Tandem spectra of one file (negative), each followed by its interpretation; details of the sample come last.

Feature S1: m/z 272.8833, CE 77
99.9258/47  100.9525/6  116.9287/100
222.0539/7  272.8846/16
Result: Reads as inorganic or metal-containing ion. This scan alone may not settle the call. Eluted at 13.3 min.

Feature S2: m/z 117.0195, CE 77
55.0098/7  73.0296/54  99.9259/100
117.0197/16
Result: Ion formula C4H5O4-; adduct and structure open. The spectrum may be mixed. Eluted at 13.3 min.

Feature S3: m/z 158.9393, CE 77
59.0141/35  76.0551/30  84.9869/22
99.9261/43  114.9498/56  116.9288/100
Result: Reads as inorganic or metal-containing ion. Eluted at 13.3 min.

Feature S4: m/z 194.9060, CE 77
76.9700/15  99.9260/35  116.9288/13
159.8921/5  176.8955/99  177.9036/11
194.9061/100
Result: Reads as inorganic or metal-containing ion. Eluted at 13.3 min.

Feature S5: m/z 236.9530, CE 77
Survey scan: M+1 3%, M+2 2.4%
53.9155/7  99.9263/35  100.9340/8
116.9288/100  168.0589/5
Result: Reads as inorganic or metal-containing ion. This scan alone may not settle the call. Eluted at 13.4 min.

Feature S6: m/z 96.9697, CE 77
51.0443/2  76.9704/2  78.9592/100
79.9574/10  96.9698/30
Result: Ion formula probably CH2ClO3-. This scan alone may not settle the call. Eluted at 13.4 min.
Peak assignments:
78.9592 CClO2- (H2O lost)
96.9698 CH2ClO3- (precursor)
Chance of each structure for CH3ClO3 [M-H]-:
21% chloromethanetriol, OC(O)(O)Cl
79% none of these

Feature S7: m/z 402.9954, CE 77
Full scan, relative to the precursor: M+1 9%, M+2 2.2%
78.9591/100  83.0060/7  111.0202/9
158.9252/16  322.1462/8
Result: Likely Uridine 5'-diphosphate, O=c1ccn(C2OC(COP(=O)(O)OP(=O)(O)O)C(O)C2O)c(=O)[nH]1 (C9H14N2O12P2, [M-H]-). Eluted at 13.4 min.
Peak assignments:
78.9591 O3P- metaphosphate
111.0202 C4H3N2O2-
Chance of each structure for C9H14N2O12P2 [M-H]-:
71% Uridine 5'-diphosphate, O=c1ccn(C2OC(COP(=O)(O)OP(=O)(O)O)C(O)C2O)c(=O)[nH]1
29% none of these

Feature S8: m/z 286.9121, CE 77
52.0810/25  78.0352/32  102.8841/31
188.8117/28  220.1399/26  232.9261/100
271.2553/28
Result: Reads as inorganic or metal-containing ion. This scan alone may not settle the call. Eluted at 13.4 min.

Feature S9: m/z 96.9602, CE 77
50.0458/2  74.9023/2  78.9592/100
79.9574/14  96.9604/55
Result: Reads as inorganic or metal-containing ion. The spectrum may be mixed. Eluted at 13.4 min.

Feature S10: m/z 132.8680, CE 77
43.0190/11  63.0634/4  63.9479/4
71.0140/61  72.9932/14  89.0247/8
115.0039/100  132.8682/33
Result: No confident formula. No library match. The spectrum may be mixed. Eluted at 13.4 min.

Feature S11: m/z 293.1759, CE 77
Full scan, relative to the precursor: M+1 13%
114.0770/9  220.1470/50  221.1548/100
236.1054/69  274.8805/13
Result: Formula candidates: C17H25O4- (score 0.88, explains 79%). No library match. Eluted at 13.4 min.

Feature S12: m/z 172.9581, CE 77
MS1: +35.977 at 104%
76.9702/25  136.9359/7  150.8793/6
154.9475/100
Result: Ion formula probably C2H5O5S2-. This scan alone may not settle the call. Eluted at 13.4 min.
Peak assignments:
76.9702 CHO2S- (CH4O3S lost)
154.9475 C2H3O4S2- (H2O lost)

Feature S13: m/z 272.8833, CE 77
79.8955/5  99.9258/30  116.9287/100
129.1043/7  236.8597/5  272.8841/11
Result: Reads as inorganic or metal-containing ion. This scan alone may not settle the call. Eluted at 13.4 min.

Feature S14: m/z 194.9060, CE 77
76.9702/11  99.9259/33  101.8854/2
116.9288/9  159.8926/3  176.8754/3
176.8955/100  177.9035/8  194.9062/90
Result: Reads as inorganic or metal-containing ion. Eluted at 13.4 min.

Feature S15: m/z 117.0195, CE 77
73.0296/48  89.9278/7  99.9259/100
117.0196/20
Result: Ion formula C4H5O4-; adduct and structure open. The spectrum may be mixed. Eluted at 13.4 min.

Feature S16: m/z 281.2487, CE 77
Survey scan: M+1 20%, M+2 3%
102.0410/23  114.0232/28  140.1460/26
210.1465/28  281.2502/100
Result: Ion formula probably C18H33O2-. Some main peaks are unassigned, so the spectrum may be mixed. Eluted at 13.4 min.

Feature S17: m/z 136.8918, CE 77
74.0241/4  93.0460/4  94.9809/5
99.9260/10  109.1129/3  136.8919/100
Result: Reads as inorganic or metal-containing ion. This scan alone may not settle the call. The spectrum may be mixed. Eluted at 13.4 min.

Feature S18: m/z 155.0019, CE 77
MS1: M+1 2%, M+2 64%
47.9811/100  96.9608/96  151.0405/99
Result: Ion formula C3H7O5S-; adduct and structure open. This scan alone may not settle the call. Eluted at 13.4 min.

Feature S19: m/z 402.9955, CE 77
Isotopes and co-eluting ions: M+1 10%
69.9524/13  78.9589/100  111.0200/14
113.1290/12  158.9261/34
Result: Likely Uridine 5'-diphosphate, O=c1ccn(C2OC(COP(=O)(O)OP(=O)(O)O)C(O)C2O)c(=O)[nH]1 (C9H14N2O12P2, [M-H]-). Likely class: Pyrimidine nucleotides. Eluted at 13.4 min.
Peak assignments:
78.9589 O3P- metaphosphate
111.0200 C4H3N2O2-
Chance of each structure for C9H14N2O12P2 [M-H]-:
71% Uridine 5'-diphosphate, O=c1ccn(C2OC(COP(=O)(O)OP(=O)(O)O)C(O)C2O)c(=O)[nH]1
29% none of these

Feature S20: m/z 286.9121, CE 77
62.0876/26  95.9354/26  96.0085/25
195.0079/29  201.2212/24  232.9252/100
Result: Reads as inorganic or metal-containing ion. This scan alone may not settle the call. Eluted at 13.4 min.

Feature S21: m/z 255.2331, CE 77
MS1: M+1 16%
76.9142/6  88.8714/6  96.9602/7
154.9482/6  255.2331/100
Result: Ion formula probably C16H31O2-. Eluted at 13.4 min.

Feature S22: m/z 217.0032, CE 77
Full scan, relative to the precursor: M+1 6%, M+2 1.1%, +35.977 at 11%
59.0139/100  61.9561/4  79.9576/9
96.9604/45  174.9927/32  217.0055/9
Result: Precursor loses C2H2O to 174.9927. No confident formula. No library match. Eluted at 13.4 min.

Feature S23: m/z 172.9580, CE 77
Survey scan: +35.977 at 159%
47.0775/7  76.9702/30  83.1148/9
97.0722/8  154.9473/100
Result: Reads as inorganic or metal-containing ion. Eluted at 13.5 min.

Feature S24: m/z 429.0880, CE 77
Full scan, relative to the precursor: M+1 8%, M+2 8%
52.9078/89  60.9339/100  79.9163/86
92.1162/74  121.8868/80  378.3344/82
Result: Reads as inorganic or metal-containing ion. Eluted at 13.5 min.

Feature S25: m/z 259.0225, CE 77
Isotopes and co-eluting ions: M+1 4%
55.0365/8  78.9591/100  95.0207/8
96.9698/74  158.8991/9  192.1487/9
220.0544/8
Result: Ion C6H12O9P-, likely [M-H]- of C6H13O9P; structure open. Eluted at 13.5 min.
Peak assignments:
78.9591 O3P-
96.9698 H2O4P-

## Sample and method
Species: Escherichia coli
Mass spectrometer: Thermo Orbitrap Exploris 240
This injection: strain: clinical isolate; dose: 4x MIC; material: bacterial cell pellet; time: 0 h
Project: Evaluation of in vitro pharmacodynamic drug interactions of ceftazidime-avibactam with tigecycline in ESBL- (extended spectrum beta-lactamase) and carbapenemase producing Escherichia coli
